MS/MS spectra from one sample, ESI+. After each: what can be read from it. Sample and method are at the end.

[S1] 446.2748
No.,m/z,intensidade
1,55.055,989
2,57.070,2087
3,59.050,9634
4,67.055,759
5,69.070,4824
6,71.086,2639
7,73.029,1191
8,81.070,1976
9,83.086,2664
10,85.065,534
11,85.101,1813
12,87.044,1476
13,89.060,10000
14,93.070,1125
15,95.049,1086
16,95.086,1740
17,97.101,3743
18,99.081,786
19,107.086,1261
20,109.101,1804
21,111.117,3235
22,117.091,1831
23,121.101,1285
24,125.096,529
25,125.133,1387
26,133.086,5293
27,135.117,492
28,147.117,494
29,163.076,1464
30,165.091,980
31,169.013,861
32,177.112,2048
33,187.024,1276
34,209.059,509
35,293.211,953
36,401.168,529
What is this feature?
Tentative composition C22H40NO8+. Eluted at 4.4 min.
Annotated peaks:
293.211 = C18H29O3+
209.059 = C14H9O2+
187.024 = C7H7O6+
177.112 = C8H17O4+
169.013 = C7H5O5+
165.091 = C10H13O2+
163.076 = C10H11O2+
147.117 = C11H15+
135.117 = C10H15+
133.086 = C6H13O3+
125.133 = C9H17+
125.096 = C8H13O+
121.101 = C9H13+
117.091 = C6H13O2+
111.117 = C8H15+
109.101 = C8H13+
107.086 = C8H11+
99.081 = C6H11O+
97.101 = C7H13+
95.086 = C7H11+
95.049 = C6H7O+
93.070 = C7H9+
89.060 = C4H9O2+
87.044 = C4H7O2+
85.101 = C6H13+
85.065 = C5H9O+
83.086 = C6H11+
81.070 = C6H9+
73.029 = C3H5O2+
71.086 = C5H11+
69.070 = C5H9+
67.055 = C5H7+
59.050 = C3H7O+
57.070 = C4H9+
55.055 = C4H7+

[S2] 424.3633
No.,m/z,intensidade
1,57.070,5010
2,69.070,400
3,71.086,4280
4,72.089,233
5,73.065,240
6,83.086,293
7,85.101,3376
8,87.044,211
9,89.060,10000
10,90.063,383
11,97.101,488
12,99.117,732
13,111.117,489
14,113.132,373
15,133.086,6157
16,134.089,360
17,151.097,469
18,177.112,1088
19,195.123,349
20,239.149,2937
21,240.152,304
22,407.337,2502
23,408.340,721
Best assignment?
[M+NH4]+ of C22H46O6; a weak lead is Laureth-5, CCCCCCCCCCCCOCCOCCOCCOCCOCCO or something close to it. Eluted at 4.4 min.
Annotated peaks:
407.337 = C22H47O6+ (NH3 lost)
239.149 = C10H23O6+
151.097 = C6H15O4+
111.117 = C8H15+
99.117 = C7H15+
97.101 = C7H13+
85.101 = C6H13+
71.086 = C5H11+
57.070 = C4H9+
Possible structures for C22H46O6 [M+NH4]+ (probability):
Laureth-5, CCCCCCCCCCCCOCCOCCOCCOCCOCCO, p=0.69
CCCCCC(C)CCCCCOCCOCCOCCOCCOCCO, p=0.07
CCCCCCCCC(C)CCOCCOCCOCCOCCOCCO, p=0.06
CCCCCCC(C)CCCCOCCOCCOCCOCCOCCO, p=0.03
something else, p=0.15

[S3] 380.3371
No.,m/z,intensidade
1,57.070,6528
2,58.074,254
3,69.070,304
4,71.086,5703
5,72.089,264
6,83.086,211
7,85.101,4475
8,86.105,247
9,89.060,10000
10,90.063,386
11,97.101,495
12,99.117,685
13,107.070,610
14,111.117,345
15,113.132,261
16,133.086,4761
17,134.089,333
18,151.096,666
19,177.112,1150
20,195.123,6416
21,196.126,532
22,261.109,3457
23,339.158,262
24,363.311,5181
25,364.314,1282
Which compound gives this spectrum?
[M+NH4]+ of C20H42O5; probably 3,6,9,12-Tetraoxatetracosan-1-ol, CCCCCCCCCCCCOCCOCCOCCOCCO or a near isomer. Eluted at 4.4 min.
Annotated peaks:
363.311 = C20H43O5+ (NH3 lost)
195.123 = C8H19O5+
151.096 = C6H15O4+
107.070 = C4H11O3+
99.117 = C7H15+
97.101 = C7H13+
85.101 = C6H13+
71.086 = C5H11+
57.070 = C4H9+
Possible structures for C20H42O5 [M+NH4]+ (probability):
3,6,9,12-Tetraoxatetracosan-1-ol, CCCCCCCCCCCCOCCOCCOCCOCCO, p=0.78
2-[2-[2-[2-(5-methylundecoxy)ethoxy]ethoxy]ethoxy]ethanol, CCCCCCC(C)CCCCOCCOCCOCCOCCO, p=0.05
something else, p=0.17

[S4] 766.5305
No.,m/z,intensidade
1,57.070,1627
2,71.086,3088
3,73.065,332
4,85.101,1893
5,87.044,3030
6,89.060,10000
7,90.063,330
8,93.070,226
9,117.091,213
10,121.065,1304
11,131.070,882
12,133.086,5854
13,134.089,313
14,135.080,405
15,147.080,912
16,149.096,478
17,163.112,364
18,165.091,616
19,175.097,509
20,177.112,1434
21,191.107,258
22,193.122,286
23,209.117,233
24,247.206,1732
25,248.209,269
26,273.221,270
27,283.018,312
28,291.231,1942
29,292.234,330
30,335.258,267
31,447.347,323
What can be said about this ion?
[M+NH4]+ of C39H72O13; a weak lead is CCCCCCCCCc1ccc(OCCOCCOCCOCCOCCOCCOCCOCCOCCOCCOCCOCCO)cc1 or something close to it. Eluted at 4.4 min.
Annotated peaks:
291.231 = C19H31O2+
247.206 = C17H27O+
177.112 = C8H17O4+
175.097 = C8H15O4+
165.091 = C10H13O2+
149.096 = C10H13O+
147.080 = C10H11O+
135.080 = C9H11O+
133.086 = C6H13O3+
131.070 = C6H11O3+
121.065 = C8H9O+
89.060 = C4H9O2+
87.044 = C4H7O2+
85.101 = C6H13+
71.086 = C5H11+
57.070 = C4H9+
Possible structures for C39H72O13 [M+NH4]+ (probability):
CCCCCCCCCc1ccc(OCCOCCOCCOCCOCCOCCOCCOCCOCCOCCOCCOCCO)cc1, p=0.33
CCCCCCC(C)(C)c1ccc(OCCOCCOCCOCCOCCOCCOCCOCCOCCOCCOCCOCCO)cc1, p=0.04
something else, p=0.63

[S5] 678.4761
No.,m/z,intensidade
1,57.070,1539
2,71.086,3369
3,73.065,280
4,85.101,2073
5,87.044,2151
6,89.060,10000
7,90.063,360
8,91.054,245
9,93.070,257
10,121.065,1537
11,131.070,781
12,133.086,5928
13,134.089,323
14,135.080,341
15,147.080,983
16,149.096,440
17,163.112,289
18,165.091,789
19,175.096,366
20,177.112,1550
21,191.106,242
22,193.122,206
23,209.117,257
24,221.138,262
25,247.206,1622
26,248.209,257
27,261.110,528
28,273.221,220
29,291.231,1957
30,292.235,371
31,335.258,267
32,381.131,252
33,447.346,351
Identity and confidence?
[M+NH4]+ of C35H64O11; a weak lead is CCCCCCCCCc1ccc(OCCOCCOCCOCCOCCOCCOCCOCCOCCOCCO)cc1 or something close to it. Eluted at 4.4 min.
Annotated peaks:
291.231 = C19H31O2+
247.206 = C17H27O+
177.112 = C8H17O4+
165.091 = C10H13O2+
149.096 = C10H13O+
147.080 = C10H11O+
133.086 = C6H13O3+
131.070 = C6H11O3+
121.065 = C8H9O+
89.060 = C4H9O2+
87.044 = C4H7O2+
85.101 = C6H13+
71.086 = C5H11+
57.070 = C4H9+
Possible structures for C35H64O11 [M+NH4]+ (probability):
CCCCCCCCCc1ccc(OCCOCCOCCOCCOCCOCCOCCOCCOCCOCCO)cc1, p=0.17
CCCCCCC(C)(C)c1ccc(OCCOCCOCCOCCOCCOCCOCCOCCOCCOCCO)cc1, p=0.14
CC(C)CC(C)CC(C)c1ccc(OCCOCCOCCOCCOCCOCCOCCOCCOCCOCCO)cc1, p=0.06
something else, p=0.63

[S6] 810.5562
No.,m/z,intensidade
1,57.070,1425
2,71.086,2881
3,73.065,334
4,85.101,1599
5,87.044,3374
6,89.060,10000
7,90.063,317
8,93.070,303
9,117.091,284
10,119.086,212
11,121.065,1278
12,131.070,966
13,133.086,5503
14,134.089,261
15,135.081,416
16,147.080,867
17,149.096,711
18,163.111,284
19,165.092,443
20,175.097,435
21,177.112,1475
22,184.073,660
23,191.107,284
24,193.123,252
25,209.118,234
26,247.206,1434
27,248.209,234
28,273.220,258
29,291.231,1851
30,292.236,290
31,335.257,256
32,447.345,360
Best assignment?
[M+NH4]+ of C41H76O14; a weak lead is CCCCCCCCCc1ccc(OCCOCCOCCOCCOCCOCCOCCOCCOCCOCCOCCOCCOCCO)cc1 or something close to it. Eluted at 4.4 min.
Annotated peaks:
291.231 = C19H31O2+
247.206 = C17H27O+
177.112 = C8H17O4+
175.097 = C8H15O4+
165.092 = C10H13O2+
149.096 = C10H13O+
147.080 = C10H11O+
135.081 = C9H11O+
133.086 = C6H13O3+
131.070 = C6H11O3+
121.065 = C8H9O+
89.060 = C4H9O2+
87.044 = C4H7O2+
85.101 = C6H13+
71.086 = C5H11+
57.070 = C4H9+
Possible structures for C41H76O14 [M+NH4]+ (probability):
CCCCCCCCCc1ccc(OCCOCCOCCOCCOCCOCCOCCOCCOCCOCCOCCOCCOCCO)cc1, p=0.23
CCCCCCC(C)(C)c1ccc(OCCOCCOCCOCCOCCOCCOCCOCCOCCOCCOCCOCCOCCO)cc1, p=0.05
CCC(C)CCC(CC)c1ccc(OCCOCCOCCOCCOCCOCCOCCOCCOCCOCCOCCOCCOCCO)cc1, p=0.05
CCCCCC(C)(CC)c1ccc(OCCOCCOCCOCCOCCOCCOCCOCCOCCOCCOCCOCCOCCO)cc1, p=0.03
something else, p=0.64

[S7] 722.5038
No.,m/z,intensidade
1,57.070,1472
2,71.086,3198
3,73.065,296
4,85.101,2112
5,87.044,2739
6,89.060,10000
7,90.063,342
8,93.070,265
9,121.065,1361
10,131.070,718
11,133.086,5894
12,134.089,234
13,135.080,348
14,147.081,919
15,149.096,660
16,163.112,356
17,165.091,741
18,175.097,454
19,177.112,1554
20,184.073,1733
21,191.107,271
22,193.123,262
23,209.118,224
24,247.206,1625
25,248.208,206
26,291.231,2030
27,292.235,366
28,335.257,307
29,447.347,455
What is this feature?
[M+NH4]+ of C37H68O12; a weak lead is CCCCCCCCCc1ccc(OCCOCCOCCOCCOCCOCCOCCOCCOCCOCCOCCO)cc1 or something close to it. Eluted at 4.5 min.
Annotated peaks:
291.231 = C19H31O2+
247.206 = C17H27O+
184.073 = C9H12O4+•
177.112 = C8H17O4+
175.097 = C8H15O4+
165.091 = C10H13O2+
149.096 = C10H13O+
147.081 = C10H11O+
133.086 = C6H13O3+
131.070 = C6H11O3+
121.065 = C8H9O+
89.060 = C4H9O2+
87.044 = C4H7O2+
85.101 = C6H13+
71.086 = C5H11+
57.070 = C4H9+
Possible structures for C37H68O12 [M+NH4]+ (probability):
CCCCCCCCCc1ccc(OCCOCCOCCOCCOCCOCCOCCOCCOCCOCCOCCO)cc1, p=0.37
CCCCCCC(C)(C)c1ccc(OCCOCCOCCOCCOCCOCCOCCOCCOCCOCCOCCO)cc1, p=0.11
CCC(C)CCC(CC)c1ccc(OCCOCCOCCOCCOCCOCCOCCOCCOCCOCCOCCO)cc1, p=0.06
something else, p=0.46

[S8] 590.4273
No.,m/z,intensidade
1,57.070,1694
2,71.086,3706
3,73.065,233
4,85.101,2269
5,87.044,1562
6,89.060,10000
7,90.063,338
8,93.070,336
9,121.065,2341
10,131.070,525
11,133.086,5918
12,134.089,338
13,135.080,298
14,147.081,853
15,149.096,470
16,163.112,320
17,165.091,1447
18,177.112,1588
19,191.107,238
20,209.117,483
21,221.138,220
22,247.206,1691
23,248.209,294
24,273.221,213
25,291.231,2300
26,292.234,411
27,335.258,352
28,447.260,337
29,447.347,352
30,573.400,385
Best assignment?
[M+NH4]+ of C31H56O9; a weak lead is CCCCCCCCCc1ccc(OCCOCCOCCOCCOCCOCCOCCOCCO)cc1 or something close to it. Eluted at 4.5 min.
Annotated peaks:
291.231 = C19H31O2+
247.206 = C17H27O+
209.117 = C12H17O3+
165.091 = C10H13O2+
149.096 = C10H13O+
147.081 = C10H11O+
131.070 = C6H11O3+
121.065 = C8H9O+
87.044 = C4H7O2+
85.101 = C6H13+
71.086 = C5H11+
57.070 = C4H9+
Possible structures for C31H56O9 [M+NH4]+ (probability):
CCCCCCCCCc1ccc(OCCOCCOCCOCCOCCOCCOCCOCCO)cc1, p=0.42
CCCCCCC(C)(C)c1ccc(OCCOCCOCCOCCOCCOCCOCCOCCO)cc1, p=0.07
CCC(C)CCC(CC)c1ccc(OCCOCCOCCOCCOCCOCCOCCOCCO)cc1, p=0.03
something else, p=0.48

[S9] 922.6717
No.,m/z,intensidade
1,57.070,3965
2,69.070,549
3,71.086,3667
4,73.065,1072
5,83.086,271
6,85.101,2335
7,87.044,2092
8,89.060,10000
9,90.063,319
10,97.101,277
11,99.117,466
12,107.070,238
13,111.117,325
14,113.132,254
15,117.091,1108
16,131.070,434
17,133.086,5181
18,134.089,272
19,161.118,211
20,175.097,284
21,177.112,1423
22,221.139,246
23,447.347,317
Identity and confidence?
C45H96NO17+; most likely C45H92O17 as [M+NH4]+. No structure assigned. This scan alone may not settle the call. Eluted at 4.5 min.
Annotated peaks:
177.112 = C8H17O4+
133.086 = C6H13O3+
131.070 = C6H11O3+
117.091 = C6H13O2+
99.117 = C7H15+
89.060 = C4H9O2+
87.044 = C4H7O2+
85.101 = C6H13+
73.065 = C4H9O+
71.086 = C5H11+
69.070 = C5H9+
57.070 = C4H9+
Possible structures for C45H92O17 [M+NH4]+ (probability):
CCCCCCCCCCCCCOCCOCCOCCOCCOCCOCCOCCOCCOCCOCCOCCOCCOCCOCCOCCOCCO, p=0.27
CC(C)CCCCCCCCCCOCCOCCOCCOCCOCCOCCOCCOCCOCCOCCOCCOCCOCCOCCOCCOCCO, p=0.07
something else, p=0.66

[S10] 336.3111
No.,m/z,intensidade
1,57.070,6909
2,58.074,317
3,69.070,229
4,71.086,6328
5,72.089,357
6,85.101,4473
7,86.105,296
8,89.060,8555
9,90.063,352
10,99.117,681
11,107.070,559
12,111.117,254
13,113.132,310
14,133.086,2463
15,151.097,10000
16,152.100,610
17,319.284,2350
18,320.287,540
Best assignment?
[M+NH4]+ of C18H38O4; probably Triethylene Glycol Monododecyl Ether, CCCCCCCCCCCCOCCOCCOCCO or a near isomer. Eluted at 4.5 min.
Annotated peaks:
319.284 = C18H39O4+ (NH3 lost)
151.097 = C6H15O4+
107.070 = C4H11O3+
99.117 = C7H15+
85.101 = C6H13+
71.086 = C5H11+
57.070 = C4H9+
Possible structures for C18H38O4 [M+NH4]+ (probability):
Triethylene Glycol Monododecyl Ether, CCCCCCCCCCCCOCCOCCOCCO, p=0.79
2-[2-[2-(10-methylundecoxy)ethoxy]ethoxy]ethanol, CC(C)CCCCCCCCCOCCOCCOCCO, p=0.03
something else, p=0.18

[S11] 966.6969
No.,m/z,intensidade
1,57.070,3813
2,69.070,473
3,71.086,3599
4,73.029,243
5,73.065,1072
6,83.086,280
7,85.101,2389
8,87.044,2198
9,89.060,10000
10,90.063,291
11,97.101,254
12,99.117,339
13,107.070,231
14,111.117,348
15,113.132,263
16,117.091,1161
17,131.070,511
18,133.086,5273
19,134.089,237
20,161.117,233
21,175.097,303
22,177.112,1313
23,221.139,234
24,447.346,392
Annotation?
[M+NH4]+ of C47H96O18; a weak lead is CCCCCCCCCCCCCOCCOCCOCCOCCOCCOCCOCCOCCOCCOCCOCCOCCOCCOCCOCCOCCOCCO or something close to it. Eluted at 4.5 min.
Annotated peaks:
177.112 = C8H17O4+
133.086 = C6H13O3+
131.070 = C6H11O3+
117.091 = C6H13O2+
89.060 = C4H9O2+
87.044 = C4H7O2+
85.101 = C6H13+
73.065 = C4H9O+
71.086 = C5H11+
69.070 = C5H9+
57.070 = C4H9+
Possible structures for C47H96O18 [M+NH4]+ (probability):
CCCCCCCCCCCCCOCCOCCOCCOCCOCCOCCOCCOCCOCCOCCOCCOCCOCCOCCOCCOCCOCCO, p=0.28
CC(C)CCCCCCCCCCOCCOCCOCCOCCOCCOCCOCCOCCOCCOCCOCCOCCOCCOCCOCCOCCOCCO, p=0.15
something else, p=0.57

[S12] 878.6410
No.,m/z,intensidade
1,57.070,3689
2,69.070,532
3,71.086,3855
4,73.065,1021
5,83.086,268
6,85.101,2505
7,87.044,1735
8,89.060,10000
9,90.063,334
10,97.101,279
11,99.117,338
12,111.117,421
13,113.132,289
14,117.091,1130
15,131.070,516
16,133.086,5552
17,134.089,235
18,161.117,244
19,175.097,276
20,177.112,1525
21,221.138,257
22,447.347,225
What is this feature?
[M+NH4]+ of C43H88O16; a weak lead is CCCCCCCCCCCCCOCCOCCOCCOCCOCCOCCOCCOCCOCCOCCOCCOCCOCCOCCOCCO or something close to it. Eluted at 4.5 min.
Annotated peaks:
177.112 = C8H17O4+
133.086 = C6H13O3+
131.070 = C6H11O3+
117.091 = C6H13O2+
111.117 = C8H15+
89.060 = C4H9O2+
87.044 = C4H7O2+
85.101 = C6H13+
73.065 = C4H9O+
71.086 = C5H11+
69.070 = C5H9+
57.070 = C4H9+
Possible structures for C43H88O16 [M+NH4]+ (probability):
CCCCCCCCCCCCCOCCOCCOCCOCCOCCOCCOCCOCCOCCOCCOCCOCCOCCOCCOCCO, p=0.28
CC(C)CCCCCCCCCCOCCOCCOCCOCCOCCOCCOCCOCCOCCOCCOCCOCCOCCOCCOCCO, p=0.07
something else, p=0.65

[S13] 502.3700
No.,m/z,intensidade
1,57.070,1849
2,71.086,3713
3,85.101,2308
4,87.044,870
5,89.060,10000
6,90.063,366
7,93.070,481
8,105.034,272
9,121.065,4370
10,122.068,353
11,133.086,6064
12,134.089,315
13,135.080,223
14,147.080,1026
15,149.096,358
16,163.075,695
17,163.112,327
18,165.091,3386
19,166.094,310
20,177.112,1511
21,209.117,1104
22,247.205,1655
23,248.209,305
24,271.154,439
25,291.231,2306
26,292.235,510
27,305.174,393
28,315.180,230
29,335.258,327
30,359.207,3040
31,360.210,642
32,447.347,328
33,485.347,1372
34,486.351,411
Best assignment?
[M+NH4]+ of C27H48O7; a weak lead is CCCCCCCCCc1ccc(OCCOCCOCCOCCOCCOCCO)cc1 or something close to it. Likely class: Benzene and substituted derivatives. Eluted at 4.5 min.
Annotated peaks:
485.347 = C27H49O7+ (NH3 lost)
359.207 = C18H31O7+
271.154 = C14H23O5+
247.205 = C17H27O+
209.117 = C12H17O3+
165.091 = C10H13O2+
163.075 = C10H11O2+
147.080 = C10H11O+
121.065 = C8H9O+
93.070 = C7H9+
87.044 = C4H7O2+
85.101 = C6H13+
71.086 = C5H11+
57.070 = C4H9+
Possible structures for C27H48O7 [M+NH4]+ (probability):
CCCCCCC(C)(C)c1ccc(OCCOCCOCCOCCOCCOCCO)cc1, p=0.21
CCCCCCCCCc1ccc(OCCOCCOCCOCCOCCOCCO)cc1, p=0.14
something else, p=0.65

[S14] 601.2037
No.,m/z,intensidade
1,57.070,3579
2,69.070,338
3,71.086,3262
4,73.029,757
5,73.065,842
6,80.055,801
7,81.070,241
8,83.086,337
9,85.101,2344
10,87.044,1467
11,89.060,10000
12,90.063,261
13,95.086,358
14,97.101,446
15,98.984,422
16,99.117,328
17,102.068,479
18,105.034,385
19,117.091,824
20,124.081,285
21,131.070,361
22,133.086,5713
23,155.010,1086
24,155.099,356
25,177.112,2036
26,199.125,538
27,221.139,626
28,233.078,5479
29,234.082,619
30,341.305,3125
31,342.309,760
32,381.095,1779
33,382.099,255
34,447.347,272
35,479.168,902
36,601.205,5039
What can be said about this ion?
C32H34NaO10+; most likely C32H34O10 as [M+Na]+. No structure assigned. This ion alone may not settle the call. Eluted at 4.5 min.
Annotated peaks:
601.205 = C32H34NaO10+ (precursor)
233.078 = C11H14NaO4+
221.139 = C10H21O5+
177.112 = C8H17O4+
133.086 = C6H13O3+
117.091 = C6H13O2+
97.101 = C7H13+
89.060 = C4H9O2+
87.044 = C4H7O2+
85.101 = C6H13+
73.065 = C4H9O+
73.029 = C3H5O2+
71.086 = C5H11+
57.070 = C4H9+

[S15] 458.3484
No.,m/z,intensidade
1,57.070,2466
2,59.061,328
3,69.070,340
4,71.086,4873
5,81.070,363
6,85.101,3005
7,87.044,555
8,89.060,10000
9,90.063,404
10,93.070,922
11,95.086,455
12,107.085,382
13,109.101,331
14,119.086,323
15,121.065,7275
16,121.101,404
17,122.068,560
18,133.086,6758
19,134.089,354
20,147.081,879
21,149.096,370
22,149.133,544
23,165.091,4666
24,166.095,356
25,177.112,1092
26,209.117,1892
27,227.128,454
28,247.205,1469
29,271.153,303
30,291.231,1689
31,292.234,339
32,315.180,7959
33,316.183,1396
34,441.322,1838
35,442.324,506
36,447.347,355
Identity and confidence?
[M+NH4]+ of C25H44O6; a weak lead is CCCCCCCCCc1ccc(OCCOCCOCCOCCOCCO)cc1 or something close to it. Eluted at 4.5 min.
Annotated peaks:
441.322 = C25H45O6+ (NH3 lost)
315.180 = C16H27O6+
247.205 = C17H27O+
227.128 = C12H19O4+
209.117 = C12H17O3+
165.091 = C10H13O2+
149.133 = C11H17+
147.081 = C10H11O+
121.101 = C9H13+
121.065 = C8H9O+
95.086 = C7H11+
93.070 = C7H9+
87.044 = C4H7O2+
85.101 = C6H13+
71.086 = C5H11+
57.070 = C4H9+
Possible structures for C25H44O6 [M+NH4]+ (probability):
CCCCCCC(C)(C)c1ccc(OCCOCCOCCOCCOCCO)cc1, p=0.28
CCCCCCCCCc1ccc(OCCOCCOCCOCCOCCO)cc1, p=0.14
something else, p=0.58

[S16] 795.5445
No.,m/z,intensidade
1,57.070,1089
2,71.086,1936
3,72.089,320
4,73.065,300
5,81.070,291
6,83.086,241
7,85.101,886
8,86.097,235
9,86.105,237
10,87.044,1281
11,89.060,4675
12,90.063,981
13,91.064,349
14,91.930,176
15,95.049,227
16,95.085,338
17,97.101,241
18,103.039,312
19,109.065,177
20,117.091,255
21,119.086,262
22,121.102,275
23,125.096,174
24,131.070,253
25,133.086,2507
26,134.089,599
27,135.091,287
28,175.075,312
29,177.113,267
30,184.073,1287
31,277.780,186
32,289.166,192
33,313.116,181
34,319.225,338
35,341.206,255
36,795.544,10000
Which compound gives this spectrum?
C39H80NaO14+; most likely C39H80O14 as [M+Na]+. No structure assigned. This ion alone may not settle the call. Eluted at 4.5 min.
Annotated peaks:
795.544 = C39H80NaO14+ (precursor)
289.166 = C14H25O6+
184.073 = C9H12O4+•
177.113 = C8H17O4+
175.075 = C11H11O2+
133.086 = C6H13O3+
131.070 = C6H11O3+
121.102 = C9H13+
119.086 = C9H11+
117.091 = C6H13O2+
103.039 = C4H7O3+
97.101 = C7H13+
95.085 = C7H11+
95.049 = C6H7O+
89.060 = C4H9O2+
87.044 = C4H7O2+
85.101 = C6H13+
83.086 = C6H11+
81.070 = C6H9+
73.065 = C4H9O+
71.086 = C5H11+
57.070 = C4H9+

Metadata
Species: Homo sapiens
MS platform: Q Exactive
Material: feces
Extract: ethanol-water (9:1)
Method: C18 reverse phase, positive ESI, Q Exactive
Time: day 14
Accession: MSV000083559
